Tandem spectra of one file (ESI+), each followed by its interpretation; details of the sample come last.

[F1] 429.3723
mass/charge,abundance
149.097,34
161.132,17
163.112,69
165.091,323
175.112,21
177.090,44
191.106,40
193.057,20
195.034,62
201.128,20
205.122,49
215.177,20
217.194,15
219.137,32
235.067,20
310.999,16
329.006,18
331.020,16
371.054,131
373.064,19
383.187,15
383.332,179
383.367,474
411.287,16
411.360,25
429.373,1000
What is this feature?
C29H49O2+; most likely C29H48O2 as [M+H]+. No structure assigned. This scan alone may not settle the call. Confidence 0.77. Retention 8.9 min.
Possible structures for C29H48O2 [M+H]+ (probability): Cc1c(C)c2c(c(C)c1O)CCC(C)(C=CCC(C)CCCC(C)CCCC(C)C)O2, p=0.23; C=C(C)C(CCC(C)CCCC(C)C)CCC1(C)CCc2c(C)c(O)c(C)c(C)c2O1, p=0.03; other, p=0.74
Peaks: 149.097 C10H13O+; 163.112 C11H15O+; 165.091 C10H13O2+; 175.112 C12H15O+; 201.128 C14H17O+; 205.122 C13H17O2+; 383.332 C27H43O+ (loss of C2H6O); 383.367 C28H47+ (loss of CH2O2); 429.373 C29H49O2+ (precursor)

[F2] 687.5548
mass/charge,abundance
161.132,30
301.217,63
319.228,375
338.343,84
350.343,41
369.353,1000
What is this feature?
Candidate ion formulas, none certain: C38H75N2O8+ 0.26. Retention 9.3 min.

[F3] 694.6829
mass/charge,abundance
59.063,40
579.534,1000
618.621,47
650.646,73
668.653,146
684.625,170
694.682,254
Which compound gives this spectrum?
Likely inorganic or metal-containing ion. Confidence 0.80. Retention 8.7 min.

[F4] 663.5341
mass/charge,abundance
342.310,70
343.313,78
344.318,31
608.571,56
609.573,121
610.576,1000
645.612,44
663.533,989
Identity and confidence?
Ion formula C39H76KO5+; adduct and structure open. This ion alone may not settle the call. Much of the strong signal is not assigned to this ion. Retention 8.8 min.

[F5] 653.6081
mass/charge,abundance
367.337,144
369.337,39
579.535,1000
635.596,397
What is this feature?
C41H81O5+; most likely C41H80O5 as [M+H]+. No structure assigned. Confidence 0.81. Retention 9.3 min.
Peaks: 579.535 C37H71O4+ (loss of C4H10O)

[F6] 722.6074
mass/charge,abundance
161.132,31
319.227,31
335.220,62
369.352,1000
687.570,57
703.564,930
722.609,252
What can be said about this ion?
C47H80NO4+; most likely C47H76O4 as [M+NH4]+. No structure assigned. Class: Steroids and steroid derivatives. Confidence 0.86. Retention 8.7 min.
Peaks: 369.352 C27H45+; 687.570 C47H75O3+ (loss of H2O + NH3); 722.609 C47H80NO4+ (precursor)

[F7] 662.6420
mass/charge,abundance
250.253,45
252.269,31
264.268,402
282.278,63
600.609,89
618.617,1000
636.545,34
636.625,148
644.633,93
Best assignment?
Ion formula probably C43H84NO3+. Confidence 0.76. Retention 8.7 min.
Peaks: 250.253 C17H32N+; 264.268 C18H34N+; 600.609 C41H78NO+ (loss of C2H6O2); 618.617 C41H80NO2+ (loss of C2H4O)

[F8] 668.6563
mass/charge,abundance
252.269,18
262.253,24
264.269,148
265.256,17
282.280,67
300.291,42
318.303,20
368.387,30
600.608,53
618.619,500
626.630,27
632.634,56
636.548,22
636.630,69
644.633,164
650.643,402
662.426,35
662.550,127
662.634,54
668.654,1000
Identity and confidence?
Likely the lipid Cer 42:0;O3 (C42H85NO4, [M+H]+). Confidence 0.73. Retention 8.7 min.
Peaks: 262.253 C18H32N+; 264.269 C18H34N+; 282.280 C18H36NO+; 300.291 C18H38NO2+; 318.303 C18H40NO3+; 600.608 C41H78NO+ (loss of CH8O3); 618.619 C41H80NO2+ (loss of CH6O2); 632.634 C42H82NO2+ (loss of 2 H2O); 636.630 C41H82NO3+ (loss of CH4O); 668.654 C42H86NO4+ (precursor)

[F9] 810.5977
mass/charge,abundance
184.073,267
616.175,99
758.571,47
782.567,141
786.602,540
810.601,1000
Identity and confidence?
Ion formula probably C46H85NO8P+. Retention 8.9 min.

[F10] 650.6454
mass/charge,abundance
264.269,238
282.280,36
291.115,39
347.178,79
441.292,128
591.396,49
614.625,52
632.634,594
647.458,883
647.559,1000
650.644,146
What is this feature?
Ion formula C42H84NO3+; adduct and structure open. Retention 8.9 min.

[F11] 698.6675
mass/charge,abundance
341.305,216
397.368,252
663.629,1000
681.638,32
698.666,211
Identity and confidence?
Ion formula probably C43H88NO5+. Retention 9.5 min.
Peaks: 341.305 C21H41O3+; 397.368 C25H49O3+; 663.629 C43H83O4+ (loss of H2O + NH3); 698.666 C43H88NO5+ (precursor)

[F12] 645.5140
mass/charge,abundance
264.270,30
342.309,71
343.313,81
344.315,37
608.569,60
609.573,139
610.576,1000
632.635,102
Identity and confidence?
Likely inorganic or metal-containing ion. Confidence 0.80. Retention 8.8 min.

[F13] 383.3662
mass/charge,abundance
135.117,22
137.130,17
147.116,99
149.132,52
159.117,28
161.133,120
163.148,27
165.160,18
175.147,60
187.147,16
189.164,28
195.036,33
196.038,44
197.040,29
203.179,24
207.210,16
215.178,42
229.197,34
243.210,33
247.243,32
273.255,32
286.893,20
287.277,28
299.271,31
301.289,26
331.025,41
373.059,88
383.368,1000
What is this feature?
Low-mass fragments fit 163.148 C12H19+, 161.133 C12H17+, 159.117 C12H15+, 135.117 C10H15+. Retention 8.9 min.

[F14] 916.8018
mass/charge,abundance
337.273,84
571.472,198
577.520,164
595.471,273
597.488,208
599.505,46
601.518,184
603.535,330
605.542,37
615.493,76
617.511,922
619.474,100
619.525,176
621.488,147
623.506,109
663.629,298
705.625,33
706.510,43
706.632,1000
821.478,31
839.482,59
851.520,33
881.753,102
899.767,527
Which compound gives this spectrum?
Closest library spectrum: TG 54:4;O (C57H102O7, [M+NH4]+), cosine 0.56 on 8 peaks; too weak to name it. Retention 9.6 min.

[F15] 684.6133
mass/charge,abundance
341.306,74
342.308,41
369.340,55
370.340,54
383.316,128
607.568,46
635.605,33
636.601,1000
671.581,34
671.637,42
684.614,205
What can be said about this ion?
Ion formula probably C41H82NO6+. Retention 9.2 min.

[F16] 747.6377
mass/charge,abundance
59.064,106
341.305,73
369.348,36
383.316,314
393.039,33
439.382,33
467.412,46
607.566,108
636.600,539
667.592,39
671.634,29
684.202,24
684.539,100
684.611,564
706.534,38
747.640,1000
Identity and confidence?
Candidate ion formulas, none certain: C42H88N2O6P+ 0.33. Retention 9.2 min.

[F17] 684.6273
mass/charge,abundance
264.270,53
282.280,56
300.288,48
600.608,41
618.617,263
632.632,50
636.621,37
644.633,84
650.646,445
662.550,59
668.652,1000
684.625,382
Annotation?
Likely inorganic or metal-containing ion. Confidence 0.80. Retention 8.7 min.

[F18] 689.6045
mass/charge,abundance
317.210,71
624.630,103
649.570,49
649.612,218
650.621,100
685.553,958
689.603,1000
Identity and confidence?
Likely inorganic or metal-containing ion. Confidence 0.80. Retention 9.4 min.

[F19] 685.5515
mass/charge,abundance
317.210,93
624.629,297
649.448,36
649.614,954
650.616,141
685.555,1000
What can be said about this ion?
Likely inorganic or metal-containing ion. Confidence 0.80. Retention 9.4 min.

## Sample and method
Source: Mus musculus
Method: QTOF positive mode
Treatment: control diet (maternal)
Material: plasma
Time: 10.4 months of age
Project: Metabolomics Workbench ST000779 - GNPS - Lipidomics pilot project for mice exposure to bisphenol A and high fat diets
MassIVE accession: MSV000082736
